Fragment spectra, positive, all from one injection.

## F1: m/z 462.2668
  81.0696 ... 5 <C6H9+>
  93.0696 ... 5 <C7H9+>
  107.0852 ... 4 <C8H11+>
  119.0852 ... 5 <C9H11+>
  126.0215 ... 33 <C2H8NO3S+>
  131.0852 ... 5 <C10H11+>
  145.1009 ... 7 <C11H13+>
  157.1007 ... 5 <C12H13+>
  159.1167 ... 6 <C12H15+>
  185.1320 ... 5 <C14H17+>
  199.1479 ... 6 <C15H19+>
  208.0632 ... 6 <C7H14NO4S+>
  209.1319 ... 9 <C16H17+>
  213.1631 ... 5 <C16H21+>
  227.1422 ... 6 <C16H19O+>
  319.2414 ... 7 <C24H31+>
  337.2514 ... 16 <C24H33O+>
  462.2660 ... 100 <C26H40NO4S+ (precursor)>
Tentative composition C26H40NO4S+. Eluted at 5.5 min.

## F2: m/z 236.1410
  56.0496 ... 20 <C3H6N+>
  57.0699 ... 6 <C4H9+>
  62.9998 ... 4
  69.0698 ... 5 <C5H9+>
  73.0125 ... 4
  81.0696 ... 4 <C6H9+>
  96.0208 ... 10
  104.0703 ... 39
  123.1163 ... 9 <C9H15+>
  133.1038 ... 10
  136.0518 ... 77
  142.1222 ... 100
  195.1138 ... 65 <C8H20O3P+ (C2H3N lost)>
  236.1414 ... 84 <C10H23NO3P+ (precursor)>
Tentative composition C10H23NO3P+. Another ion of the same compound would help confirm this. Eluted at 5.6 min.

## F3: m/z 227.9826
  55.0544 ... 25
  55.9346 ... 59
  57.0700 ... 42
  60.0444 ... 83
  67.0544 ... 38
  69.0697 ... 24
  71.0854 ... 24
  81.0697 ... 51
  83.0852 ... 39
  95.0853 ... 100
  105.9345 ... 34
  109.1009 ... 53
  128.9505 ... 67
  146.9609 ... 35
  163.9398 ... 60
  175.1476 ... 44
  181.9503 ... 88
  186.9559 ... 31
Likely inorganic or metal-containing ion. Eluted at 5.7 min.

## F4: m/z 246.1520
  55.0544 ... 14 <C4H7+>
  58.9951 ... 22 <C2H3S+>
  67.0542 ... 15 <C5H7+>
  69.0697 ... 24 <C5H9+>
  76.0215 ... 13 <C2H6NS+>
  81.0697 ... 35 <C6H9+>
  83.0854 ... 11 <C6H11+>
  86.9897 ... 16 <C3H3OS+>
  87.0262 ... 23 <C4H7S+>
  101.0416 ... 11 <C5H9S+>
  123.1163 ... 11 <C9H15+>
  128.9500 ... 12
  142.1585 ... 56 <C9H20N+>
  157.1041 ... 10 <C9H17S+ (C3H7NO2 lost)>
  176.9716 ... 9
  200.1464 ... 18 <C11H22NS+ (CH2O2 lost)>
  229.1252 ... 65 <C12H21O2S+ (NH3 lost)>
  246.1514 ... 100 <C12H24NO2S+ (precursor)>
Tentatively 2-octyl-1,3-thiazolidine-4-carboxylic acid, CCCCCCCCC1NC(C(=O)O)CS1 (C12H23NO2S, [M+H]+). Likely class: Carboxylic acids and derivatives. Eluted at 5.7 min.
Possible structures for C12H23NO2S [M+H]+ (probability): 2-octyl-1,3-thiazolidine-4-carboxylic acid, CCCCCCCCC1NC(C(=O)O)CS1 70%; something else 30%

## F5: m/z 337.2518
  67.0543 ... 10 <C5H7+>
  81.0696 ... 15 <C6H9+>
  91.0539 ... 8 <C7H7+>
  93.0697 ... 11 <C7H9+>
  95.0853 ... 9 <C7H11+>
  107.0853 ... 7 <C8H11+>
  109.1006 ... 7 <C8H13+>
  117.0692 ... 8 <C9H9+>
  119.0852 ... 9 <C9H11+>
  143.0856 ... 8 <C11H11+>
  145.1007 ... 10 <C11H13+>
  147.1167 ... 8 <C11H15+>
  157.1009 ... 7 <C12H13+>
  159.1160 ... 14 <C12H15+>
  171.1171 ... 9 <C13H15+>
  173.1325 ... 7 <C13H17+>
  319.2428 ... 22
  337.2516 ... 100 <C24H33O+ (precursor)>
Tentative composition C24H33O+. Possibly formed in the source. Eluted at 5.8 min.

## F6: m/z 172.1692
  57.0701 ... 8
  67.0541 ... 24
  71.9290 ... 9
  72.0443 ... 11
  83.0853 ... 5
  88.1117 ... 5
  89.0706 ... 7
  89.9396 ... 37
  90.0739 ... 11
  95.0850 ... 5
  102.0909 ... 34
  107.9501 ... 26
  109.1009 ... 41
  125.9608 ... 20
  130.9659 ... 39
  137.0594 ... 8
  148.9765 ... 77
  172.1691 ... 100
Ion C10H22NO+, likely [M+H]+ of C10H21NO; structure open. Eluted at 5.9 min.

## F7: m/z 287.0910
  91.0541 ... 4 <C7H7+>
  119.0487 ... 16 <C8H7O+>
  147.0435 ... 56 <C9H7O2+>
  167.0334 ... 83 <C8H7O4+>
  238.0432 ... 5
  287.0908 ... 100 <C16H15O5+ (precursor)>
[M+H]+ of C16H14O5; probably Sakuranetin, COc1cc(O)c2c(c1)OC(c1ccc(O)cc1)CC2=O or a near isomer. Eluted at 6.0 min.
Possible structures for C16H14O5 [M+H]+ (probability): Sakuranetin, COc1cc(O)c2c(c1)OC(c1ccc(O)cc1)CC2=O 38%; Poriol, Cc1c(O)cc2c(c1O)C(=O)CC(c1ccc(O)cc1)O2 5%; COc1cc(O)cc2c1C(=O)CC(c1ccc(O)cc1)O2 4%; Helichrysetin, COc1cc(O)cc(O)c1C(=O)C=Cc1ccc(O)cc1 3%; something else 50%

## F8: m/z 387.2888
  81.0698 ... 30 <C6H9+>
  95.0852 ... 20 <C7H11+>
  105.0697 ... 28 <C8H9+>
  107.0850 ... 25 <C8H11+>
  109.1008 ... 16 <C8H13+>
  115.0753 ... 17 <C6H11O2+>
  119.0852 ... 24 <C9H11+>
  121.1010 ... 21 <C9H13+>
  130.0494 ... 34
  133.1010 ... 21 <C10H13+>
  135.1167 ... 24 <C10H15+>
  145.1005 ... 16 <C11H13+>
  147.1161 ... 26 <C11H15+>
  159.1165 ... 35 <C12H15+>
  161.1318 ... 23 <C12H17+>
  337.2517 ... 21 <C24H33O+ (CH6O2 lost)>
  369.2780 ... 92 <C25H37O2+ (H2O lost)>
  387.2876 ... 100 <C25H39O3+ (precursor)>
[M+H-2H2O]+ of C25H42O5; probably COC(=O)CCC(C)C1CCC2C3C(O)C(O)C4CC(O)CCC4(C)C3CCC12C or a near isomer. Likely class: Steroids and steroid derivatives. Eluted at 6.7 min.
Possible structures (probability): COC(=O)CCC(C)C1CCC2C3C(O)C(O)C4CC(O)CCC4(C)C3CCC12C as [M+H-2H2O]+ 22%; COC(=O)CCC(C)C1CCC2C3C(O)CC4(O)CC(O)CCC4(C)C3CCC12C as [M+H-2H2O]+ 8%; COC(=O)CCC(C)C1CCC2C3CC(=O)C4CC(O)CCC4(C)C3CCC12C as [M+H-H2O]+ 4%; something else 66%

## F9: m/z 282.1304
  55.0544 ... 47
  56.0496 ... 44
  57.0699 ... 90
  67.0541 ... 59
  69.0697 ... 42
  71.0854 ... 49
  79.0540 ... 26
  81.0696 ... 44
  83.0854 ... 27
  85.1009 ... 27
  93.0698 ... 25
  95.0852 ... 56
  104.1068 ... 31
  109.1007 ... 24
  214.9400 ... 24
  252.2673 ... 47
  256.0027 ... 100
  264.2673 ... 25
By mass alone: 109.1007 C8H13+, 104.1068 C5H14NO+, 95.0852 C7H11+, 93.0698 C7H9+, 85.1009 C6H13+, 83.0854 C6H11+, 81.0696 C6H9+, 79.0540 C6H7+, 71.0854 C5H11+, 69.0697 C5H9+, 67.0541 C5H7+, 57.0699 C4H9+, 56.0496 C3H6N+, 55.0544 C4H7+. Commonly read as 104.1068 (choline), though other structures fit. Eluted at 6.9 min.

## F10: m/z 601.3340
  57.0336 ... 4
  57.0699 ... 32 <C4H9+>
  67.0540 ... 5 <C5H7+>
  69.0697 ... 6 <C5H9+>
  71.0854 ... 20 <C5H11+>
  81.0697 ... 12 <C6H9+>
  83.0853 ... 8 <C6H11+>
  85.1009 ... 13 <C6H13+>
  95.0855 ... 14 <C7H11+>
  97.1010 ... 4 <C7H13+>
  98.9839 ... 23 <H4O4P+>
  109.1008 ... 6 <C8H13+>
  111.1164 ... 5 <C8H15+>
  155.0097 ... 20 <C3H8O5P+>
  340.0864 ... 5
  341.3041 ... 100 <C21H41O3+>
  565.3101 ... 15 <C27H50O10P+ (2 H2O lost)>
  583.3219 ... 45 <C27H52O11P+ (H2O lost)>
Likely the lipid LPI 18:0 (C27H53O12P, [M+H]+). Eluted at 7.0 min.

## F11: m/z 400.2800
  57.0700 ... 5 <C4H9+>
  71.0852 ... 6 <C5H11+>
  74.0235 ... 12 <C2H4NO2+>
  85.1009 ... 4 <C6H13+>
  87.0550 ... 20 <C3H7N2O+>
  88.0390 ... 6 <C3H6NO2+>
  95.0853 ... 5 <C7H11+>
  116.0338 ... 6 <C4H6NO3+>
  133.0603 ... 100 <C4H9N2O3+>
  228.9589 ... 4
  272.1665 ... 5
  392.4653 ... 4
[M+H]+ of C20H37N3O5; a weak lead is CCCCCCCCCCCCCC(=O)NCC(=O)NC(CC(N)=O)C(=O)O or something close to it. Likely class: Carboxylic acids and derivatives. Eluted at 7.1 min.
Possible structures for C20H37N3O5 [M+H]+ (probability): CCCCCCCCCCCCCC(=O)NCC(=O)NC(CC(N)=O)C(=O)O 67%; something else 33%

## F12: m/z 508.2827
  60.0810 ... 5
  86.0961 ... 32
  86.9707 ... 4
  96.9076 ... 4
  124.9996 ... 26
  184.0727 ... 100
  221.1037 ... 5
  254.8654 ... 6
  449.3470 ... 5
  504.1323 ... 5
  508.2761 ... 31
By mass alone: 86.0961 C5H12N+, 60.0810 C3H10N+. Ranked ion formulas (unconfirmed): C27H43NO6P+ 0.10. Eluted at 7.3 min.

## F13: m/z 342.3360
  57.0700 ... 17 <C4H9+>
  67.0541 ... 3
  71.0852 ... 7 <C5H11+>
  73.0280 ... 3
  83.0851 ... 3
  85.1010 ... 4
  95.0855 ... 4 <C7H11+>
  283.2623 ... 100 <C18H35O2+ (C3H9N lost)>
  342.3354 ... 85 <C21H44NO2+ (precursor)>
[M]+ of C21H44NO2; probably hexadecanoylcholine, CCCCCCCCCCCCCCCC(=O)OCC[N+](C)(C)C or a near isomer. Eluted at 7.4 min.
Possible structures for C21H44NO2 [M]+ (probability): hexadecanoylcholine, CCCCCCCCCCCCCCCC(=O)OCC[N+](C)(C)C 71%; something else 29%

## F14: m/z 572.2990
  60.0809 ... 12 <C3H10N+>
  67.0541 ... 27 <C5H7+>
  79.0540 ... 18 <C6H7+>
  81.0697 ... 21 <C6H9+>
  86.0962 ... 65 <C5H12N+>
  87.0996 ... 17
  88.0392 ... 12 <C3H6NO2+>
  91.0540 ... 28 <C7H7+>
  93.0697 ... 17 <C7H9+>
  95.0852 ... 12 <C7H11+>
  98.9837 ... 10 <H4O4P+>
  104.1067 ... 16 <C5H14NO+>
  105.0698 ... 13 <C8H9+>
  124.9993 ... 38 <C2H6O4P+>
  184.0727 ... 100 <C5H15NO4P+>
  185.0764 ... 35
  186.0771 ... 22
  387.2871 ... 89 <C25H39O3+>
A weak lead: LPS 22:5, C28H46NO9P, [M+H]+. Eluted at 7.5 min.

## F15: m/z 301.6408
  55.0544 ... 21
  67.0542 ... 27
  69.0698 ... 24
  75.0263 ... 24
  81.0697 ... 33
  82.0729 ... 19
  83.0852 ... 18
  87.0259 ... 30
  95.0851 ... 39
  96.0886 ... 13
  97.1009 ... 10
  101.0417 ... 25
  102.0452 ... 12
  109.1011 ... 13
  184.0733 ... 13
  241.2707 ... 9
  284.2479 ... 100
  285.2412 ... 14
By mass alone: 97.1009 C7H13+, 95.0851 C7H11+, 83.0852 C6H11+, 81.0697 C6H9+, 69.0698 C5H9+, 67.0542 C5H7+, 55.0544 C4H7+. Eluted at 7.5 min.

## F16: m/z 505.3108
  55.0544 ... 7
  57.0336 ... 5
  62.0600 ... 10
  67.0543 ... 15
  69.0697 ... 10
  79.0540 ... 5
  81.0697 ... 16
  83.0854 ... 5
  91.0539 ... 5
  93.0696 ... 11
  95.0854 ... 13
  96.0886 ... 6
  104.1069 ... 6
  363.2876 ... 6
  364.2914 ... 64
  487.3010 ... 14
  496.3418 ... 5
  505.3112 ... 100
The ion is C25H47NO7P+. Likely class: Glycerophospholipids. The selected precursor is its M+1 isotope peak. Eluted at 7.5 min.

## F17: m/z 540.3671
  60.0808 ... 14 <C3H10N+>
  71.0727 ... 4
  86.0962 ... 48 <C5H12N+>
  98.9837 ... 4
  104.1067 ... 95 <C5H14NO+>
  124.9993 ... 23 <C2H6O4P+>
  184.0727 ... 69 <C5H15NO4P+>
  191.8367 ... 3
  266.7554 ... 3
  540.3634 ... 100 <C26H55NO8P+ (precursor)>
Ion C26H55NO8P+, likely [M+H]+ of C26H54NO8P; structure open. Likely class: Glycerophospholipids. Eluted at 7.7 min.

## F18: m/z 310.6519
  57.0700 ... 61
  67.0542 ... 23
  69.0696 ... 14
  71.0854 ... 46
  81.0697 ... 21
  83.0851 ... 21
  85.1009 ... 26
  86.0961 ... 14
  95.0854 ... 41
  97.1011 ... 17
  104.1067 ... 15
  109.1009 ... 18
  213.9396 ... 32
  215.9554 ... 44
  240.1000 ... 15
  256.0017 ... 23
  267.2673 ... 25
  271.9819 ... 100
By mass alone: 109.1009 C8H13+, 104.1067 C5H14NO+, 97.1011 C7H13+, 95.0854 C7H11+, 86.0961 C5H12N+, 85.1009 C6H13+, 83.0851 C6H11+, 81.0697 C6H9+, 71.0854 C5H11+, 69.0696 C5H9+, 67.0542 C5H7+, 57.0700 C4H9+. Eluted at 8.2 min.

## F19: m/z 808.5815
  54.9872 ... 6
  57.0699 ... 8 <C4H9+>
  58.0212 ... 6
  60.0809 ... 6 <C3H10N+>
  67.0541 ... 9 <C5H7+>
  69.0697 ... 6 <C5H9+>
  81.0695 ... 17 <C6H9+>
  86.0962 ... 69 <C5H12N+>
  95.0850 ... 12 <C7H11+>
  124.9994 ... 16
  146.9814 ... 51 <C2H5NaO4P+>
  184.0728 ... 81
  267.2034 ... 6
  324.9853 ... 6
  508.2838 ... 8
  552.1251 ... 7
  732.8758 ... 7
  808.5793 ... 100 <C44H84NNaO8P+ (precursor)>
Tentative composition C44H84NNaO8P+. Eluted at 8.7 min.

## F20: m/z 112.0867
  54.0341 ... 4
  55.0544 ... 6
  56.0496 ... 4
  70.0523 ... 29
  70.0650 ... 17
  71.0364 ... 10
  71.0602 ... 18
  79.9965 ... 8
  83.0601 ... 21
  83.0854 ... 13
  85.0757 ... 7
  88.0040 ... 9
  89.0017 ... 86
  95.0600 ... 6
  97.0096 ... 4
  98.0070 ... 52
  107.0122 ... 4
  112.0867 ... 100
Ion C5H10N3+, likely [M+H]+ of C5H9N3; structure open. Eluted at 8.8 min.

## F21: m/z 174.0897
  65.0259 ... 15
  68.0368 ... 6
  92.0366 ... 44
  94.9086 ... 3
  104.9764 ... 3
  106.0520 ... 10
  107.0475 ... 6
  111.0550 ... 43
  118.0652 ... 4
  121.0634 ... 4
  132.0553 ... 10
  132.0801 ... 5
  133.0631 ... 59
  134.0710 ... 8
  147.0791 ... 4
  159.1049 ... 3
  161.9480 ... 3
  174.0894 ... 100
By mass alone: 134.0710 C7H8N3+, 132.0801 C9H10N+, 132.0553 C7H6N3+, 118.0652 C8H8N+. Eluted at 8.8 min.

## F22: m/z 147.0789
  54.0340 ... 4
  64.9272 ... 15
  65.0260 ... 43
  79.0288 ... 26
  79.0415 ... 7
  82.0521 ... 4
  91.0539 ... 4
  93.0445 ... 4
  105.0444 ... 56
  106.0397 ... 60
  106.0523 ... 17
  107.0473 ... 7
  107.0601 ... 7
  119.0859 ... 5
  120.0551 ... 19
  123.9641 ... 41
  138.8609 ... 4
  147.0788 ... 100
By mass alone: 120.0551 C6H6N3+, 107.0601 C6H7N2+, 106.0397 C5H4N3+, 105.0444 C6H5N2+, 93.0445 C5H5N2+, 91.0539 C7H7+, 79.0288 C4H3N2+. Eluted at 9.5 min.

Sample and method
Source: Mus musculus
Mass spectrometer: Q Exactive
Project: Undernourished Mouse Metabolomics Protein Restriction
